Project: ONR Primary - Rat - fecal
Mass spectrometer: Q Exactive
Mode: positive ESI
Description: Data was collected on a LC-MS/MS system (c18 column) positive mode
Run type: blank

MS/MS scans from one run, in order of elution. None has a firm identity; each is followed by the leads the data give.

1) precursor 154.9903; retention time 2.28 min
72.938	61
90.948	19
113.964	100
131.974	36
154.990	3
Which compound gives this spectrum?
Reads as inorganic or metal-containing ion.

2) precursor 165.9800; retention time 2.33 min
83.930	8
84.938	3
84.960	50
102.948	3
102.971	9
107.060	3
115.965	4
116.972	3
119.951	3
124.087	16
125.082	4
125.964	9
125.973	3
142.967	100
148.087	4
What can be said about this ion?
Reads as inorganic or metal-containing ion.

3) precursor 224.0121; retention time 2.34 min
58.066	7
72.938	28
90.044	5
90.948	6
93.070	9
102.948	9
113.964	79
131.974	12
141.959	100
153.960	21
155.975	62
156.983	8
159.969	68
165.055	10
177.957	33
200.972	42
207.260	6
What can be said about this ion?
Reads as inorganic or metal-containing ion.

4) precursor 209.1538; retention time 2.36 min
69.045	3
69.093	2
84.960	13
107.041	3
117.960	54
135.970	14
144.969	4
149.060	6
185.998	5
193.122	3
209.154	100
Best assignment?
Best ion formula, uncertain: C13H21O2+. Another ion of the same compound would help confirm this.

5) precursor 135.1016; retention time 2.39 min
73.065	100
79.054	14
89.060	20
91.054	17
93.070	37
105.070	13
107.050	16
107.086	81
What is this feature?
[M+H]+ of C6H14O3, probably 2-(2-Ethoxyethoxy)ethanol, CCOCCOCCO.

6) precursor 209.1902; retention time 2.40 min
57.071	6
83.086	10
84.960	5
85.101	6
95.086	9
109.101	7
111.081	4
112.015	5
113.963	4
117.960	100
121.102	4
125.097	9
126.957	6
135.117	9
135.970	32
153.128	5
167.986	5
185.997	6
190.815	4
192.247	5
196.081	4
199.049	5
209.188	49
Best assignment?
Best ion formula, uncertain: C14H25O+. Some main peaks are unassigned, so the spectrum may be mixed.

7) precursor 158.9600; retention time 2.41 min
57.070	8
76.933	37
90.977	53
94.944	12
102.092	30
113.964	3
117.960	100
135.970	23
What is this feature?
Reads as inorganic or metal-containing ion.

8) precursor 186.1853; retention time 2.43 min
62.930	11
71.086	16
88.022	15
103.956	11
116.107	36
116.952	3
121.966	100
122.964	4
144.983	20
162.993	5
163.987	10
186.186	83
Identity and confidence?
C11H24NO+; most likely C11H23NO as [M+H]+. No structure assigned.

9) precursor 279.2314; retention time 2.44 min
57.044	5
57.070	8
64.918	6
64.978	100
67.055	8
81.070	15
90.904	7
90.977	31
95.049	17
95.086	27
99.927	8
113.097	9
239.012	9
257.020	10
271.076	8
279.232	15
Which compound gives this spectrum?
Composition C18H31O2+; not identified further. A better scan would help confirm this.

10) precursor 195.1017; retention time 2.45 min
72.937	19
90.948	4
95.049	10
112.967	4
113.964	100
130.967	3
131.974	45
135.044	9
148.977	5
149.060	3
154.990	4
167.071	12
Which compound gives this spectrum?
Best ion formula, uncertain: C11H15O3+. Some main peaks are unassigned, so the spectrum may be mixed.

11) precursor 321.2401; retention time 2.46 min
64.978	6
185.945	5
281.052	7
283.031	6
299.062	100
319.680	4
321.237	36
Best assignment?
Reads as siloxane background ion.

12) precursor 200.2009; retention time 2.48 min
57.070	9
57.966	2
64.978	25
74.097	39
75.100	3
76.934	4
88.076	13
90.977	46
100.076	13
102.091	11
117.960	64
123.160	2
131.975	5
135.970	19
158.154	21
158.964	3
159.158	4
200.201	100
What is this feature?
C12H26NO+; most likely C12H25NO as [M+H]+. No structure assigned.

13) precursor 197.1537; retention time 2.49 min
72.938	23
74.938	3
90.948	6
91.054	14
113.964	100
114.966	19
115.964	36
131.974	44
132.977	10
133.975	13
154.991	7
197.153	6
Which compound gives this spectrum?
Reads as inorganic or metal-containing ion.

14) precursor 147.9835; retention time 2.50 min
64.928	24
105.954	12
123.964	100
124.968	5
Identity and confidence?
Reads as inorganic or metal-containing ion.

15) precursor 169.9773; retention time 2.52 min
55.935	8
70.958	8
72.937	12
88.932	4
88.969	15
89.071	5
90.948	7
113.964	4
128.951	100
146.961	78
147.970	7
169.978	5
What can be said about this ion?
Reads as inorganic or metal-containing ion.

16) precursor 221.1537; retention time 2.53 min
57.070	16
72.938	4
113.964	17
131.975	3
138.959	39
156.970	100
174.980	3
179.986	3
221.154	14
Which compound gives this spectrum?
Composition C14H21O2+; not identified further. A better scan would help confirm this. Some main peaks are unassigned, so the spectrum may be mixed.
